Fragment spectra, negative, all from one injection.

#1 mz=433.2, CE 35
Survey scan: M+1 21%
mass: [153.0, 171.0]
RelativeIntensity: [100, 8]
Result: Tentative composition C21H38O7P-. This scan alone may not settle the call. Retention time: 31.8 min.

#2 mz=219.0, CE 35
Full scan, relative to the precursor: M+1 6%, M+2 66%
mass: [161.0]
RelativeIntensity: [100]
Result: Tentative composition C8H5Cl2O3-. Retention time: 31.8 min.

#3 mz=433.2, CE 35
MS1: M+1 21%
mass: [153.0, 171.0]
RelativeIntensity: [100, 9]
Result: Tentative composition C21H38O7P-. This scan alone may not settle the call. Retention time: 31.8 min.

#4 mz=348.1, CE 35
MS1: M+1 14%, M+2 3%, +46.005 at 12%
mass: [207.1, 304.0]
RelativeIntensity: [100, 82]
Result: [M-H]- of C16H19N3O4S; a weak lead is Ampicillin, CC1(C)SC2C(NC(=O)C(N)c3ccccc3)C(=O)N2C1C(=O)O or something close to it. This scan alone may not settle the call. (p = 0.68). Retention time: 31.8 min.
Ranked candidates for C16H19N3O4S [M-H]-: 0.68 Ampicillin, CC1(C)SC2C(NC(=O)C(N)c3ccccc3)C(=O)N2C1C(=O)O; 0.03 Penicillin T, CC1(C)SC2C(NC(=O)Cc3ccc(N)cc3)C(=O)N2C1C(=O)O; 0.29 none of these

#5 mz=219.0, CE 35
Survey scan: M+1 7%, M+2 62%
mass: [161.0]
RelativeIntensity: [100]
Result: Tentative composition C8H5Cl2O3-. This scan alone may not settle the call. Retention time: 31.8 min.

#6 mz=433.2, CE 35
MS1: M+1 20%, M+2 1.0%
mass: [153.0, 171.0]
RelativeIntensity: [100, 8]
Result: Tentative composition C21H38O7P-. This scan alone may not settle the call. Retention time: 31.9 min.

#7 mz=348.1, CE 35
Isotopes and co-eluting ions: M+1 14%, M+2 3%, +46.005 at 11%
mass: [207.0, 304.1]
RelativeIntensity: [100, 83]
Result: [M-H]- of C16H19N3O4S; a weak lead is Ampicillin, CC1(C)SC2C(NC(=O)C(N)c3ccccc3)C(=O)N2C1C(=O)O or something close to it. This scan alone may not settle the call. (p = 0.68). Retention time: 31.9 min.
Ranked candidates for C16H19N3O4S [M-H]-: 0.68 Ampicillin, CC1(C)SC2C(NC(=O)C(N)c3ccccc3)C(=O)N2C1C(=O)O; 0.03 Penicillin T, CC1(C)SC2C(NC(=O)Cc3ccc(N)cc3)C(=O)N2C1C(=O)O; 0.29 none of these

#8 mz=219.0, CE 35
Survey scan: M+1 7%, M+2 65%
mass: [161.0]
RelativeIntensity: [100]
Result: Tentative composition C8H5Cl2O3-. Retention time: 31.9 min.

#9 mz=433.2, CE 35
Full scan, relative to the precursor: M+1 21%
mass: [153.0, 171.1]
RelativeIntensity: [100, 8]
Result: Tentative composition C21H38O7P-. This scan alone may not settle the call. Retention time: 31.9 min.

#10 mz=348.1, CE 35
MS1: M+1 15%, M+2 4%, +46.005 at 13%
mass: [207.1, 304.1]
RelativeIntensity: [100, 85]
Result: [M-H]- of C16H19N3O4S; a weak lead is Ampicillin, CC1(C)SC2C(NC(=O)C(N)c3ccccc3)C(=O)N2C1C(=O)O or something close to it. This scan alone may not settle the call. (p = 0.68). Retention time: 31.9 min.
Ranked candidates for C16H19N3O4S [M-H]-: 0.68 Ampicillin, CC1(C)SC2C(NC(=O)C(N)c3ccccc3)C(=O)N2C1C(=O)O; 0.03 Penicillin T, CC1(C)SC2C(NC(=O)Cc3ccc(N)cc3)C(=O)N2C1C(=O)O; 0.29 none of these

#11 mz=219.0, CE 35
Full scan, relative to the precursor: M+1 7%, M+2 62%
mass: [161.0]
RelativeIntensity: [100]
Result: Tentative composition C8H5Cl2O3-. This scan alone may not settle the call. Retention time: 31.9 min.

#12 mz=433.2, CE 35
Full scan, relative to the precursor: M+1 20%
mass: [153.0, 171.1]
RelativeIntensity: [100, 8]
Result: Tentative composition C21H38O7P-. This scan alone may not settle the call. Retention time: 31.9 min.

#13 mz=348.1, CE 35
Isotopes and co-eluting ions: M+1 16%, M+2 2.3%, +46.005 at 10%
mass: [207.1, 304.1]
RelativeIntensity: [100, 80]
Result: Tentative composition C16H18N3O4S-. This scan alone may not settle the call. Retention time: 31.9 min.

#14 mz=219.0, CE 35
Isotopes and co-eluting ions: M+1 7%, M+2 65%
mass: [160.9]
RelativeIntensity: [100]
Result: Tentative composition C8H5Cl2O3-. Retention time: 31.9 min.

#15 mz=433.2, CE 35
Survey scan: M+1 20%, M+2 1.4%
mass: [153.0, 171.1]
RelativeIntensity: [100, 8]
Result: Tentative composition C21H38O7P-. This scan alone may not settle the call. Retention time: 32.0 min.

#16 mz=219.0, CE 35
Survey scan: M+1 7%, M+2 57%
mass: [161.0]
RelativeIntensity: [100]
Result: Ion formula C8H5Cl2O3-; adduct and structure open. Likely class: Benzene and substituted derivatives. This scan alone may not settle the call. (p = 0.97). Retention time: 32.0 min.

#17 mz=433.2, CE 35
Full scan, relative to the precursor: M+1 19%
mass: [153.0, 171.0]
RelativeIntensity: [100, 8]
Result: A weak lead: LPA 18:2, C21H39O7P, [M-H]-. This scan alone may not settle the call. (p = 0.67). Retention time: 32.0 min.

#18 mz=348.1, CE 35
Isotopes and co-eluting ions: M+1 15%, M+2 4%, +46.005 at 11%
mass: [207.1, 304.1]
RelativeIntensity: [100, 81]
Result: [M-H]- of C16H19N3O4S; a weak lead is Ampicillin, CC1(C)SC2C(NC(=O)C(N)c3ccccc3)C(=O)N2C1C(=O)O or something close to it. This scan alone may not settle the call. (p = 0.68). Retention time: 32.0 min.
Ranked candidates for C16H19N3O4S [M-H]-: 0.68 Ampicillin, CC1(C)SC2C(NC(=O)C(N)c3ccccc3)C(=O)N2C1C(=O)O; 0.03 Penicillin T, CC1(C)SC2C(NC(=O)Cc3ccc(N)cc3)C(=O)N2C1C(=O)O; 0.29 none of these

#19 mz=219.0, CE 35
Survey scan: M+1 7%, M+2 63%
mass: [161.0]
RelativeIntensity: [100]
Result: Tentative composition C8H5Cl2O3-. Retention time: 32.0 min.

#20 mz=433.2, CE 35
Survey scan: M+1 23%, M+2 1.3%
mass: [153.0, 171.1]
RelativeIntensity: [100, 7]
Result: A weak lead: LPA 18:2, C21H39O7P, [M-H]-. This scan alone may not settle the call. (p = 0.67). Retention time: 32.0 min.

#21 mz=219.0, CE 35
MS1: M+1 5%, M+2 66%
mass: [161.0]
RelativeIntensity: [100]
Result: Tentative composition C8H5Cl2O3-. Retention time: 32.0 min.

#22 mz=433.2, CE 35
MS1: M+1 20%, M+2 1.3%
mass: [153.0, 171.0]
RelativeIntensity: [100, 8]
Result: Tentative composition C21H38O7P-. This scan alone may not settle the call. Retention time: 32.0 min.

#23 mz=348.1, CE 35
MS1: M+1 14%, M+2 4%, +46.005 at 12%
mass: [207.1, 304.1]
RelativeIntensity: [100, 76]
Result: Tentative composition C16H18N3O4S-. This scan alone may not settle the call. Retention time: 32.0 min.

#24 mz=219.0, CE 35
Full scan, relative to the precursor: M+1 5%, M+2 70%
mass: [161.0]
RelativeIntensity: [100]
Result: Tentative composition C8H5Cl2O3-. This scan alone may not settle the call. Retention time: 32.1 min.

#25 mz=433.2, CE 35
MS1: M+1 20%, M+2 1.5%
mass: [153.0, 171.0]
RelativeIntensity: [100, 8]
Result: Tentative composition C21H38O7P-. This scan alone may not settle the call. Retention time: 32.1 min.

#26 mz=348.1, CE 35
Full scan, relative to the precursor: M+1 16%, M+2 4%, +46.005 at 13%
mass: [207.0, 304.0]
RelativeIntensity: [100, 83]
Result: [M-H]- of C16H19N3O4S; a weak lead is Ampicillin, CC1(C)SC2C(NC(=O)C(N)c3ccccc3)C(=O)N2C1C(=O)O or something close to it. This scan alone may not settle the call. (p = 0.68). Retention time: 32.1 min.
Ranked candidates for C16H19N3O4S [M-H]-: 0.68 Ampicillin, CC1(C)SC2C(NC(=O)C(N)c3ccccc3)C(=O)N2C1C(=O)O; 0.03 Penicillin T, CC1(C)SC2C(NC(=O)Cc3ccc(N)cc3)C(=O)N2C1C(=O)O; 0.29 none of these

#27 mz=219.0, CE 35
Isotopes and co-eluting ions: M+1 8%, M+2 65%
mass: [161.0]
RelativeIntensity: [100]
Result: Tentative composition C8H5Cl2O3-. (p = 0.69). Retention time: 32.1 min.

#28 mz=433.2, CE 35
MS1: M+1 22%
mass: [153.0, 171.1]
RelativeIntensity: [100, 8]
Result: A weak lead: LPA 18:2, C21H39O7P, [M-H]-. (p = 0.59). Retention time: 32.1 min.

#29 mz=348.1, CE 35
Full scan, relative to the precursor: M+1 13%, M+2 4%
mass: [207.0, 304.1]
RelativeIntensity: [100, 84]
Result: [M-H]- of C16H19N3O4S; a weak lead is Ampicillin, CC1(C)SC2C(NC(=O)C(N)c3ccccc3)C(=O)N2C1C(=O)O or something close to it. This scan alone may not settle the call. (p = 0.56). Retention time: 32.1 min.
Ranked candidates for C16H19N3O4S [M-H]-: 0.56 Ampicillin, CC1(C)SC2C(NC(=O)C(N)c3ccccc3)C(=O)N2C1C(=O)O; 0.06 CC1(C)SC2CN(NC(=O)Cc3ccccc3)C(=O)N2C1C(=O)O; 0.06 Penicillin T, CC1(C)SC2C(NC(=O)Cc3ccc(N)cc3)C(=O)N2C1C(=O)O; 0.04 cephradine, CC1=C(C(=O)O)N2C(=O)C(NC(=O)C(N)C3=CCC=CC3)C2SC1; 0.28 none of these

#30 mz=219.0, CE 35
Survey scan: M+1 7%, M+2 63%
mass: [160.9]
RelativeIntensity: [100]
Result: Ion formula C8H5Cl2O3-; adduct and structure open. This scan alone may not settle the call. Retention time: 32.1 min.

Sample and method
Listed for the study as a whole: Jatropha curcas, blank sample
Acquired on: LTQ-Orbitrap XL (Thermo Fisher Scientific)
Sample metadata: organism: Jatropha curcas; dev stage: stage 2; isolate: KDRI2022_SE15_JC0002; tissue: fruit
Project: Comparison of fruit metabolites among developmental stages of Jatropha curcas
